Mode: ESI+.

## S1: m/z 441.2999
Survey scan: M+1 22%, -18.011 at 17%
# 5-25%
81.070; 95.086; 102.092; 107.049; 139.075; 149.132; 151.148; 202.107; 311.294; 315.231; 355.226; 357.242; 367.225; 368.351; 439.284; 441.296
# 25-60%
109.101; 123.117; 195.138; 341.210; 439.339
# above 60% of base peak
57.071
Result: Tentative composition C28H41O4+. The call may need more than this one scan. (p = 0.81). Observed at 742 s. Energy setting: 30.
Peaks:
57.071 C4H9+
81.070 C6H9+
95.086 C7H11+
107.049 C7H7O+
109.101 C8H13+
139.075 C8H11O2+
149.132 C11H17+
151.148 C11H19+
195.138 C12H19O2+
441.296 C28H41O4+ (precursor)

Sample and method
Organism or sample type: Cricetulus griseus
Mass spectrometer: Thermo Q Exactive Orbitrap
Extract: acidified chloroform/methanol (1:2)
Material: Golgi membrane from CHO cells
This injection: chromatography: Reversed phase; ACQUITY BEH C8 column (2.1 × 100 mm, 1.7 µm); Golgi membrane sample
Title: Analysis of short chain phosphatidylcholine (PC) on the Golgi membrane
Repository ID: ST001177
